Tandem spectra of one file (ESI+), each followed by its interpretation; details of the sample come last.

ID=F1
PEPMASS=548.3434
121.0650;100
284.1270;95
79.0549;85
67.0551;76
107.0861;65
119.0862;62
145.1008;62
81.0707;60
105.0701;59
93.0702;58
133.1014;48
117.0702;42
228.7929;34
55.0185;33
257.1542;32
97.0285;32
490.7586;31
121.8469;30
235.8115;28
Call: Tentative composition C27H50NO10+. (p = 0.78). CE 27.5.
Peak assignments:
  55.0185 = C3H3O+
  67.0551 = C5H7+
  79.0549 = C6H7+
  81.0707 = C6H9+
  93.0702 = C7H9+
  97.0285 = C5H5O2+
  105.0701 = C8H9+
  107.0861 = C8H11+
  117.0702 = C9H9+
  119.0862 = C9H11+
  121.0650 = C8H9O+
  133.1014 = C10H13+
  145.1008 = C11H13+
  257.1542 = C17H21O2+

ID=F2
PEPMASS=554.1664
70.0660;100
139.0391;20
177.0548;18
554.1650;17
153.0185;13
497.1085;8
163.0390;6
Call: Likely formula C28H27NO11 ([M+H]+, ion C28H28NO11+). (p = 0.75). CE 27.5.
Peak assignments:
  70.0660 = C4H8N+
  139.0391 = C7H7O3+
  153.0185 = C7H5O4+
  163.0390 = C9H7O3+
  177.0548 = C10H9O3+
  497.1085 = C25H21O11+ (C3H7N lost)
  554.1650 = C28H28NO11+ (precursor)

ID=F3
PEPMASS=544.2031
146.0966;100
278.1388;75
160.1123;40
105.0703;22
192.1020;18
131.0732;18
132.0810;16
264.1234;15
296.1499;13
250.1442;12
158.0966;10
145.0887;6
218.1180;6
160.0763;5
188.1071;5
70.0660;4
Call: Tentative composition C24H34NO13+. (p = 0.59). CE 27.5.
Peak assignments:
  70.0660 = C4H8N+
  105.0703 = C8H9+
  131.0732 = C9H9N+•
  132.0810 = C9H10N+
  146.0966 = C10H12N+
  158.0966 = C11H12N+
  160.0763 = C10H10NO+
  160.1123 = C11H14N+
  188.1071 = C12H14NO+
  192.1020 = C11H14NO2+
  218.1180 = C13H16NO2+
  250.1442 = C14H20NO3+
  264.1234 = C14H18NO4+
  278.1388 = C15H20NO4+
  296.1499 = C15H22NO5+

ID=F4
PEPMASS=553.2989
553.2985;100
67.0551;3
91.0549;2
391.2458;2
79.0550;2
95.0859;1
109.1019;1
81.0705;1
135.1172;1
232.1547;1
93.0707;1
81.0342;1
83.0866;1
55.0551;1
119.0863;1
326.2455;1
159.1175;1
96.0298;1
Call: Precursor loses C6H10O5 to 391.2458. Fragments with one fitting formula: 159.1175 C12H15+, 135.1172 C10H15+, 95.0859 C7H11+, 91.0549 C7H7+, 81.0705 C6H9+. Formula: undetermined. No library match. CE 27.5.

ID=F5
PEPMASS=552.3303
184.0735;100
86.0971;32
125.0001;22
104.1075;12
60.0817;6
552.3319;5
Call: Tentatively the lipid LPC 18:2;O2 (C26H50NO9P, [M+H]+). (p = 0.90). CE 27.5.
Peak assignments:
  60.0817 = C3H10N+
  86.0971 = C5H12N+
  104.1075 = C5H14NO+
  125.0001 = C2H6O4P+
  184.0735 = C5H15NO4P+
  552.3319 = C26H51NO9P+ (precursor)

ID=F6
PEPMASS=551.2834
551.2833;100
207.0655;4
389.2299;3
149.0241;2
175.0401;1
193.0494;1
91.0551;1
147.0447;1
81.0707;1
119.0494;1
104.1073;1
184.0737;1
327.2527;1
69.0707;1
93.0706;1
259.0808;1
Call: Precursor loses C6H10O5 to 389.2299. Fragments with one fitting formula: 104.1073 C5H14NO+. Formula: undetermined. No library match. CE 27.5.

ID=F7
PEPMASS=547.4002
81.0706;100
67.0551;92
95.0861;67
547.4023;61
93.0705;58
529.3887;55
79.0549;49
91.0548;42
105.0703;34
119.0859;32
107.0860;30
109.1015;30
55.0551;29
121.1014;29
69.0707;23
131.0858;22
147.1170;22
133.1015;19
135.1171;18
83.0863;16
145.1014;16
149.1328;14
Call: Tentative composition C33H55O6+. (p = 0.85). CE 27.5.
Peak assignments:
  55.0551 = C4H7+
  67.0551 = C5H7+
  69.0707 = C5H9+
  79.0549 = C6H7+
  81.0706 = C6H9+
  83.0863 = C6H11+
  91.0548 = C7H7+
  93.0705 = C7H9+
  95.0861 = C7H11+
  105.0703 = C8H9+
  107.0860 = C8H11+
  109.1015 = C8H13+
  119.0859 = C9H11+
  121.1014 = C9H13+
  131.0858 = C10H11+
  133.1015 = C10H13+
  135.1171 = C10H15+
  145.1014 = C11H13+
  147.1170 = C11H15+
  149.1328 = C11H17+
  529.3887 = C33H53O5+ (H2O lost)
  547.4023 = C33H55O6+ (precursor)

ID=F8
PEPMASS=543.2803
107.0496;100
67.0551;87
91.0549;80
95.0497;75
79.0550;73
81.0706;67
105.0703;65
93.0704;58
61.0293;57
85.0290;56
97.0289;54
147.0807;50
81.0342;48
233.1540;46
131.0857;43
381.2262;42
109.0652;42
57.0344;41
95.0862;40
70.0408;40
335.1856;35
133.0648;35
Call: Tentative composition C27H43O11+. (p = 0.77). CE 27.5.
Peak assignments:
  57.0344 = C3H5O+
  61.0293 = C2H5O2+
  67.0551 = C5H7+
  79.0550 = C6H7+
  81.0342 = C5H5O+
  81.0706 = C6H9+
  85.0290 = C4H5O2+
  91.0549 = C7H7+
  93.0704 = C7H9+
  95.0497 = C6H7O+
  95.0862 = C7H11+
  97.0289 = C5H5O2+
  105.0703 = C8H9+
  107.0496 = C7H7O+
  109.0652 = C7H9O+
  131.0857 = C10H11+
  133.0648 = C9H9O+
  147.0807 = C10H11O+
  233.1540 = C15H21O2+
  335.1856 = C19H27O5+

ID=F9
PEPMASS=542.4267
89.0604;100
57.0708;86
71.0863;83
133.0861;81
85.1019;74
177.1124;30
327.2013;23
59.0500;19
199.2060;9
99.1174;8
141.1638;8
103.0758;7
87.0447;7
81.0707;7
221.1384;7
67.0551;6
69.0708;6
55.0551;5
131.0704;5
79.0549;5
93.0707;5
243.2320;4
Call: [M+NH4]+ of C27H56O9; a weak lead is CCCCCCCCCCOCC(C)OCCOCCOCCOCCOCCOCCOCCO or something close to it. Class: Organooxygen compounds. (p = 0.52). CE 27.5.
Peak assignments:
  55.0551 = C4H7+
  57.0708 = C4H9+
  59.0500 = C3H7O+
  67.0551 = C5H7+
  69.0708 = C5H9+
  71.0863 = C5H11+
  79.0549 = C6H7+
  81.0707 = C6H9+
  85.1019 = C6H13+
  87.0447 = C4H7O2+
  89.0604 = C4H9O2+
  93.0707 = C7H9+
  99.1174 = C7H15+
  103.0758 = C5H11O2+
  131.0704 = C6H11O3+
  133.0861 = C6H13O3+
  141.1638 = C10H21+
  177.1124 = C8H17O4+
  199.2060 = C13H27O+
  221.1384 = C10H21O5+
  243.2320 = C15H31O2+
  327.2013 = C14H31O8+
Chance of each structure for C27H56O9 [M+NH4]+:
  CCCCCCCCCCOCC(C)OCCOCCOCCOCCOCCOCCOCCO: 0.39
  CCCCCCCCCCOCCCOCCOCCOCCOCCOCCOCCOCCO (in silico): 0.04
  CCCCCCCCCCCOCCOCCOCCOCCOCCOCCOCCOCCO: 0.03
  something else: 0.54

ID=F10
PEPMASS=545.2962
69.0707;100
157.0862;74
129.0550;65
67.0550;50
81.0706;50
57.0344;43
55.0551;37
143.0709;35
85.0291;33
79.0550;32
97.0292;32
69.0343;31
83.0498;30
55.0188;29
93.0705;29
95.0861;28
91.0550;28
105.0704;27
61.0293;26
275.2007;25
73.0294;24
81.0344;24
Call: Tentative composition C27H45O11+. The call may need more than this one scan. (p = 0.52). CE 27.5.
Peak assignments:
  55.0188 = C3H3O+
  55.0551 = C4H7+
  57.0344 = C3H5O+
  61.0293 = C2H5O2+
  67.0550 = C5H7+
  69.0343 = C4H5O+
  69.0707 = C5H9+
  73.0294 = C3H5O2+
  79.0550 = C6H7+
  81.0344 = C5H5O+
  81.0706 = C6H9+
  83.0498 = C5H7O+
  85.0291 = C4H5O2+
  91.0550 = C7H7+
  93.0705 = C7H9+
  95.0861 = C7H11+
  97.0292 = C5H5O2+
  105.0704 = C8H9+
  129.0550 = C6H9O3+
  143.0709 = C7H11O3+
  157.0862 = C8H13O3+
  275.2007 = C18H27O2+

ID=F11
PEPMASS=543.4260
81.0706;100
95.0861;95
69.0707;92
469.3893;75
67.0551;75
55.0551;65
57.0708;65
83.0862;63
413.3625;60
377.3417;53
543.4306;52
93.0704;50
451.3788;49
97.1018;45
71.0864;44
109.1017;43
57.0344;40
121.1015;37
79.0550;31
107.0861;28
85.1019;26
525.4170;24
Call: Precursor loses H2O to 525.4170. Fragments with one fitting formula: 121.1015 C9H13+, 109.1017 C8H13+, 107.0861 C8H11+, 97.1018 C7H13+, 95.0861 C7H11+, 93.0704 C7H9+. Formula: undetermined. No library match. CE 27.5.

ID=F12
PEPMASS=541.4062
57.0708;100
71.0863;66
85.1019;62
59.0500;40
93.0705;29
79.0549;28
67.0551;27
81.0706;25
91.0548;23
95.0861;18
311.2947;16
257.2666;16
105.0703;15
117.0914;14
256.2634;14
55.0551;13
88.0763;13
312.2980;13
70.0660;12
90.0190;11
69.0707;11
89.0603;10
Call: Fragments with one fitting formula: 117.0914 C6H13O2+, 105.0703 C8H9+, 95.0861 C7H11+, 93.0705 C7H9+, 91.0548 C7H7+, 89.0603 C4H9O2+, 88.0763 C4H10NO+. Formula: undetermined. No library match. CE 27.5.

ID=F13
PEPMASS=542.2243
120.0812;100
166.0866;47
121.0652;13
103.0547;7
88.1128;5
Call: Tentative composition C25H36NO12+. (p = 0.63). CE 27.5.
Peak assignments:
  88.1128 = C5H14N+
  103.0547 = C8H7+
  120.0812 = C8H10N+
  121.0652 = C8H9O+
  166.0866 = C9H12NO2+

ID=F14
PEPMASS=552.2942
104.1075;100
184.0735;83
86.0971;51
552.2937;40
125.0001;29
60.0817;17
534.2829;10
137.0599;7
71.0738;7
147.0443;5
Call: Tentatively the lipid PS 19:1 (C25H46NO10P, [M+H]+). The call may need more than this one scan. (p = 0.54). CE 27.5.
Peak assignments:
  60.0817 = C3H10N+
  86.0971 = C5H12N+
  104.1075 = C5H14NO+
  125.0001 = C2H6O4P+
  137.0599 = C8H9O2+
  147.0443 = C9H7O2+
  184.0735 = C5H15NO4P+
  534.2829 = C25H45NO9P+ (H2O lost)
  552.2937 = C25H47NO10P+ (precursor)

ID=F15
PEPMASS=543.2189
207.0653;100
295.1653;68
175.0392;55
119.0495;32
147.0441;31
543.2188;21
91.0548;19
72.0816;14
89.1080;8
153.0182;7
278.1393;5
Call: Formula candidates: C24H35N2O12+, score 0.58. Under C24H35N2O12+: fragments: 295.1653 C15H23N2O4+, 278.1393 C15H20NO4+, 207.0653 C11H11O4+, 175.0392 C10H7O3+, 153.0182 C7H5O4+, 147.0441 C9H7O2+, 119.0495 C8H7O+, 91.0548 C7H7+, 89.1080 C4H13N2+, 72.0816 C4H10N+. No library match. CE 27.5.

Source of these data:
Source given for the study: Calliandra haematocephala
Instrument: Q Exactive
Data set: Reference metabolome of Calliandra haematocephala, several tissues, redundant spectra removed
